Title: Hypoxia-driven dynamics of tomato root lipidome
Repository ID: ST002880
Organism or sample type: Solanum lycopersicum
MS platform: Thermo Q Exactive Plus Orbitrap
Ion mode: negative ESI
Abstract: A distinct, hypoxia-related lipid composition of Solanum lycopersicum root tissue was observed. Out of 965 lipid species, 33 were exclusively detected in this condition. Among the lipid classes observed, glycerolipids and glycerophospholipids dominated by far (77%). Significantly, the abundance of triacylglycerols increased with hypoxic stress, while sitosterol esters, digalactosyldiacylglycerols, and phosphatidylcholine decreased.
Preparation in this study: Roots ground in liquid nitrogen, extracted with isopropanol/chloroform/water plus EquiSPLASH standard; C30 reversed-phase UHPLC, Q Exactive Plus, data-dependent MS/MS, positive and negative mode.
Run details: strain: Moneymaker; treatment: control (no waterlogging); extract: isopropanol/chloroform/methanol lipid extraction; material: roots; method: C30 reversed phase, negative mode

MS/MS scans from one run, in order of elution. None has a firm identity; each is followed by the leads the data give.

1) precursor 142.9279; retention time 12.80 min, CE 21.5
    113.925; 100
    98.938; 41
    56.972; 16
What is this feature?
Reads as inorganic or metal-containing ion. A better scan would help confirm this. Confidence 0.78. The spectrum may be mixed.

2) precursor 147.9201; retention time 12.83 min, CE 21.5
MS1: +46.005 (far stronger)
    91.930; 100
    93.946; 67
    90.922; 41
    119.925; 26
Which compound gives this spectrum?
Reads as inorganic or metal-containing ion. Confidence 0.80.

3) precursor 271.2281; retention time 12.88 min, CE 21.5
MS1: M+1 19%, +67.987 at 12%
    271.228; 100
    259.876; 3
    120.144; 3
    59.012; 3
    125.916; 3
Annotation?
Best ion formula, uncertain: C16H31O3-.

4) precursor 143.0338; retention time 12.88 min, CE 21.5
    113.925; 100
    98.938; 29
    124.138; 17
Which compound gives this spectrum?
Reads as inorganic or metal-containing ion. A better scan would help confirm this. Confidence 0.78. The spectrum may be mixed.

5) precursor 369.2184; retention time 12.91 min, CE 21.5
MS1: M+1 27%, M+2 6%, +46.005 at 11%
    295.182; 100 = C19H23N2O- loss of C3H6O2
    233.166; 88 = C14H21N2O-
    348.791; 19
    158.955; 18
Identity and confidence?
Best ion formula, uncertain: C22H29N2O3-. Confidence 0.62.

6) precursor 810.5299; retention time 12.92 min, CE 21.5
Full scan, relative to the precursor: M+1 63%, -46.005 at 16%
    68.960; 100
    279.233; 79 = C18H31O2-
    810.529; 65 = C44H77NO10P- precursor
    277.217; 22 = C18H29O2-
    281.248; 9 = C18H33O2-
    279.261; 7
    469.156; 5
What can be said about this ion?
Best ion formula, uncertain: C44H77NO10P-. Confidence 0.72.

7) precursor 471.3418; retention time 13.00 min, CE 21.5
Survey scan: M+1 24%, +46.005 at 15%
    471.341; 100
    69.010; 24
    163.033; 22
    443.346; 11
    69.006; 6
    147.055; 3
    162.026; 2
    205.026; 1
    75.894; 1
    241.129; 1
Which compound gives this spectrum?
Neutral losses: CO to 443.346.

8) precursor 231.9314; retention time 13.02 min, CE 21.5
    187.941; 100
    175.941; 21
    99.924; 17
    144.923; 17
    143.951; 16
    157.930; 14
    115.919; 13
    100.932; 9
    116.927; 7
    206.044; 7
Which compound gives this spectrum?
Reads as inorganic or metal-containing ion. Confidence 0.80. The spectrum may be mixed.

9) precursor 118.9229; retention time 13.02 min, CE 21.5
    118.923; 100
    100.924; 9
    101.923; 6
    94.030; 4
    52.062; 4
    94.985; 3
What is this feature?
Reads as inorganic or metal-containing ion. Confidence 0.65. The spectrum may be mixed.

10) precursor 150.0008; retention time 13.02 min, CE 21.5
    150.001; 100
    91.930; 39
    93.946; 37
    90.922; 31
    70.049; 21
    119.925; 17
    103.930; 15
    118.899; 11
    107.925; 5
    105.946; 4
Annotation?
Reads as inorganic or metal-containing ion. Confidence 0.80. The spectrum may be mixed.

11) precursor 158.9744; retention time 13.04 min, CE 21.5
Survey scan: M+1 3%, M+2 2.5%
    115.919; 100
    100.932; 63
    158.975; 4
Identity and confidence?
Reads as inorganic or metal-containing ion. Confidence 0.80.

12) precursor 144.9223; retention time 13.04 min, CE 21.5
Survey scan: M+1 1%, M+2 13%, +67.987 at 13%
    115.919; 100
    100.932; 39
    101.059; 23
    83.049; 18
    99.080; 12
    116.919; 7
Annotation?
Reads as inorganic or metal-containing ion. Confidence 0.80.

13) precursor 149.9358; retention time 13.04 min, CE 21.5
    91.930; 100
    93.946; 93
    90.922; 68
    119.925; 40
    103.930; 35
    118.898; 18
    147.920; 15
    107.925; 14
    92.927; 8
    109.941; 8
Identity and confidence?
Reads as inorganic or metal-containing ion. Confidence 0.80.

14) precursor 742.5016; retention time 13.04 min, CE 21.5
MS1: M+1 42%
    742.504; 100 = C40H73NO9P- precursor
    279.233; 93 = C18H31O2-
    255.233; 29 = C16H31O2-
    69.990; 10
    281.239; 9
    280.236; 8
    391.225; 4 = C19H36O6P-
    480.273; 4 = C22H43NO8P-
Identity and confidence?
C40H73NO9P-; most likely C40H74NO9P as [M-H]-. No structure assigned. Class: Glycerophospholipids. Confidence 0.82.
Ranked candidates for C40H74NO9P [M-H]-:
  CCCCCC=CCC=CCCCCCCCC(=O)OC(COC(=O)CCCCCCCCCCCCCCC)COP(=O)(O)OCCNC=O (in silico), p=16%
  not listed, p=84%

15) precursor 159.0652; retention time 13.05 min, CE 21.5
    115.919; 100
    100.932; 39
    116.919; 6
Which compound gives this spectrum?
Reads as inorganic or metal-containing ion. Confidence 0.80. The spectrum may be mixed.

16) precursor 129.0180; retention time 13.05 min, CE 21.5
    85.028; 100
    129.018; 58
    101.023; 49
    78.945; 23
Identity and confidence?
Reads as inorganic or metal-containing ion. A better scan would help confirm this. Confidence 0.78. The spectrum may be mixed.

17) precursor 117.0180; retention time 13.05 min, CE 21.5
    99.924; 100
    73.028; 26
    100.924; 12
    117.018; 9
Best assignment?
Reads as inorganic or metal-containing ion. Confidence 0.80. The spectrum may be mixed.

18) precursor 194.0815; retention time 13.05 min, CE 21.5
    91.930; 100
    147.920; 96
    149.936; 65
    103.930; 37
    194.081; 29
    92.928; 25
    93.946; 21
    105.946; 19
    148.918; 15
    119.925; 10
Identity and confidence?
Reads as inorganic or metal-containing ion. Confidence 0.80. The spectrum may be mixed.

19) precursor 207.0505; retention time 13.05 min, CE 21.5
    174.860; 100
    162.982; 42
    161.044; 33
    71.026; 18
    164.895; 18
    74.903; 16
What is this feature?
Reads as inorganic or metal-containing ion. Confidence 0.80. The spectrum may be mixed.

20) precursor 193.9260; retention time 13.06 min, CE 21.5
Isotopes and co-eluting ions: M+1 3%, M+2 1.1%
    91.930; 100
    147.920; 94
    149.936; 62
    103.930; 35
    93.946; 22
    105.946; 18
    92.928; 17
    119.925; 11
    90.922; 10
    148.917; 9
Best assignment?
Reads as inorganic or metal-containing ion. Confidence 0.80.

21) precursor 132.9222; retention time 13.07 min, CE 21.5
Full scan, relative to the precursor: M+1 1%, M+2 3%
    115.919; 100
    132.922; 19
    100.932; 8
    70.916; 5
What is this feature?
Reads as inorganic or metal-containing ion. A better scan would help confirm this. Confidence 0.78.

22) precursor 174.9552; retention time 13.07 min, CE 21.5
    146.960; 100 = C3ClN2O3- loss of CO
    174.955; 19 = C4ClN2O4- precursor
Best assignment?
Best ion formula, uncertain: C4ClN2O4-. Confidence 0.63.
Ranked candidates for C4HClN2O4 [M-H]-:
  1-chloro-1,3-diazinane-2,4,5,6-tetrone, O=C1NC(=O)N(Cl)C(=O)C1=O, p=13%
  O=C1NC(=O)C(=O)N(Cl)C1=O (in silico), p=9%
  not listed, p=78%

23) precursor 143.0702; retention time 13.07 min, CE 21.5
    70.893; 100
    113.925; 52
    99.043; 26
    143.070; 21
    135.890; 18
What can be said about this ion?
Reads as inorganic or metal-containing ion. A better scan would help confirm this. Confidence 0.78. The spectrum may be mixed.

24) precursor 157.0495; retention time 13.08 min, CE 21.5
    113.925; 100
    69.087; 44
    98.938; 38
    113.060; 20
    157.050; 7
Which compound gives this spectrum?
Reads as inorganic or metal-containing ion. Confidence 0.80. The spectrum may be mixed.

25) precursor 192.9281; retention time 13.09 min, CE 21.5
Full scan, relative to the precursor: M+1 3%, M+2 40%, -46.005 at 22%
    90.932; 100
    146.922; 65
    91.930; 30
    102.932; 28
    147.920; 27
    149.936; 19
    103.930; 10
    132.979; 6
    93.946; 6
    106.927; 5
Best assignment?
Reads as inorganic or metal-containing ion. Confidence 0.80.

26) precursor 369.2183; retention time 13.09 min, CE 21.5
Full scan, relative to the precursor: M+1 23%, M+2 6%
    295.181; 100 = C19H23N2O- loss of C3H6O2
    233.165; 90 = C14H21N2O-
    216.211; 18
    301.014; 18
    167.851; 15
What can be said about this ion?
Best ion formula, uncertain: C22H29N2O3-. A better scan would help confirm this. Confidence 0.86.

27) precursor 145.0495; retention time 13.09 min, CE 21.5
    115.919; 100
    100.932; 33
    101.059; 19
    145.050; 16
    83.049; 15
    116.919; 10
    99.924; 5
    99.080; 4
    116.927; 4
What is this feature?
Reads as inorganic or metal-containing ion. Confidence 0.80. The spectrum may be mixed.

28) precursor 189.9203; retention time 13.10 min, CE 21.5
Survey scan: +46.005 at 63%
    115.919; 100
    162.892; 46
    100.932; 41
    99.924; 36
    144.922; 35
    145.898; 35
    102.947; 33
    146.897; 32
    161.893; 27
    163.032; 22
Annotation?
Reads as inorganic or metal-containing ion. Confidence 0.80.

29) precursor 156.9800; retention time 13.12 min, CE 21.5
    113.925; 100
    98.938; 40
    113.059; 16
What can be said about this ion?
Reads as inorganic or metal-containing ion. Confidence 0.80.

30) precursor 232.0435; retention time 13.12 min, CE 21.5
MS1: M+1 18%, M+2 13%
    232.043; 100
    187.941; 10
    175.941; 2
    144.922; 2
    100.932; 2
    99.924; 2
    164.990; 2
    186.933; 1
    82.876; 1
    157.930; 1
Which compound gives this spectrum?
Reads as inorganic or metal-containing ion. Confidence 0.80.

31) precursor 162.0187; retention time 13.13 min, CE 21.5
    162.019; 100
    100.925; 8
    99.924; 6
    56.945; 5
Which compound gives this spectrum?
Reads as inorganic or metal-containing ion. A better scan would help confirm this. Confidence 0.78.

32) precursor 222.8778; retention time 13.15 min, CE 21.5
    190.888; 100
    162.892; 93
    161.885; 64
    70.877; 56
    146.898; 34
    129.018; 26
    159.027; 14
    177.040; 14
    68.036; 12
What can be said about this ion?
Reads as inorganic or metal-containing ion. Confidence 0.80.

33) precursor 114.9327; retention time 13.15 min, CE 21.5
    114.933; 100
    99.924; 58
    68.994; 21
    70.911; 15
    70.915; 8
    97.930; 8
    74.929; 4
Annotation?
Reads as inorganic or metal-containing ion. A better scan would help confirm this. Confidence 0.78. The spectrum may be mixed.

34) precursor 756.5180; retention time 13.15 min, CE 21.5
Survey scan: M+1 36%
    279.233; 100 = C18H31O2-
    756.518; 92 = C41H75NO9P- precursor
    255.233; 31 = C16H31O2-
    494.289; 6 = C23H45NO8P-
    219.232; 6
    84.060; 5
What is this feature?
C41H75NO9P-; most likely C41H76NO9P as [M-H]-. No structure assigned. Confidence 0.83.
Ranked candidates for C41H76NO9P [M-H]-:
  CCCCCC=CCC=CCCCCCCCC(=O)OC(COC(=O)CCCCCCCCCCCCCCC)COP(=O)(O)OCCNC(C)=O (in silico), p=5%
  CCCCCCC=CC=CCCCCCCCC(=O)OCC(COP(=O)(O)OCCNC(=O)CCCCCCCCCCCCCCC)OC(C)=O, p=4%
  CCCCCC=CCC=CCCCCCCCC(=O)OCC(COP(=O)(O)OCCNC(C)=O)OC(=O)CCCCCCCCCCCCCCC (in silico), p=3%
  CCCCCC=CCC=CCCCCCCCC(=O)OC(COC(C)=O)COP(=O)(O)OCCNC(=O)CCCCCCCCCCCCCCC, p=3%
  not listed, p=85%
